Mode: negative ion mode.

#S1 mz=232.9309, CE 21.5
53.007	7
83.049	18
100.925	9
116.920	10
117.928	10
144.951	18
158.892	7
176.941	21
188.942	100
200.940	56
Likely inorganic or metal-containing ion. The spectrum may be mixed. Retention 38.6 min.

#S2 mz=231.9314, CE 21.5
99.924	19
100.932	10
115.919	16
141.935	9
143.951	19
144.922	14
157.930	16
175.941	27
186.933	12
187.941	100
Likely inorganic or metal-containing ion. Retention 38.7 min.

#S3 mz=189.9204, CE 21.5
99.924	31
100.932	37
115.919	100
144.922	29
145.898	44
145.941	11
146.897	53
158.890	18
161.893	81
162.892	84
Likely inorganic or metal-containing ion. Retention 38.7 min.

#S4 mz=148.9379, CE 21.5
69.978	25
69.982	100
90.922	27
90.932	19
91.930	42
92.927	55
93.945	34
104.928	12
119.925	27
Likely inorganic or metal-containing ion. The spectrum may be mixed. Retention 38.6 min.

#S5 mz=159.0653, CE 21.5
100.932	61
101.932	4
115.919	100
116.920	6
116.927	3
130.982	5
Likely inorganic or metal-containing ion. The spectrum may be mixed. Retention 38.7 min.

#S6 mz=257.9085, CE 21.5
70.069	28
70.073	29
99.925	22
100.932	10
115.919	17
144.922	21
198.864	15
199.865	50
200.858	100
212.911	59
Likely inorganic or metal-containing ion. Retention 38.6 min.

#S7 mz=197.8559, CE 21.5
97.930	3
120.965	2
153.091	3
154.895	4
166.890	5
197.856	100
Likely inorganic or metal-containing ion. Retention 38.7 min.

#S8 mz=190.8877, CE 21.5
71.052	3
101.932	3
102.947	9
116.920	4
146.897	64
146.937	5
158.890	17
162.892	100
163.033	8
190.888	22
Likely inorganic or metal-containing ion. Retention 38.7 min.

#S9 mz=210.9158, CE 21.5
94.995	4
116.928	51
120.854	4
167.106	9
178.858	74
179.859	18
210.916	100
Likely inorganic or metal-containing ion. Retention 38.6 min.

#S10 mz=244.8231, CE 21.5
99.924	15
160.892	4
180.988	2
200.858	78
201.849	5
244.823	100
Likely inorganic or metal-containing ion. The spectrum may be mixed. Retention 38.6 min.

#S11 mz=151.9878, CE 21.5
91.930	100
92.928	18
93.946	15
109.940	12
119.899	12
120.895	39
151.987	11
Likely inorganic or metal-containing ion. Retention 38.6 min.

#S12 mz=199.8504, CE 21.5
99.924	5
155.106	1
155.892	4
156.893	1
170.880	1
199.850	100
Likely inorganic or metal-containing ion. Retention 38.7 min.

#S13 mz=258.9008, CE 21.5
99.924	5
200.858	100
Likely inorganic or metal-containing ion. This scan alone may not settle the call. Retention 38.6 min.

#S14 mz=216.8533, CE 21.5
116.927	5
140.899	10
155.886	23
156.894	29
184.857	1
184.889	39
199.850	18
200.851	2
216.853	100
Likely inorganic or metal-containing ion. The spectrum may be mixed. Retention 38.7 min.

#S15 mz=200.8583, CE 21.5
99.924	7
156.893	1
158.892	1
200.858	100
Likely inorganic or metal-containing ion. Retention 38.7 min.

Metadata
Organism or sample type: Solanum lycopersicum
MS platform: Thermo Q Exactive Plus Orbitrap
Material: roots
Extract: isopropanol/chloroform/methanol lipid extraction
Treatment: control (no waterlogging)
Strain: Moneymaker
Method: C30 reversed phase, negative mode
This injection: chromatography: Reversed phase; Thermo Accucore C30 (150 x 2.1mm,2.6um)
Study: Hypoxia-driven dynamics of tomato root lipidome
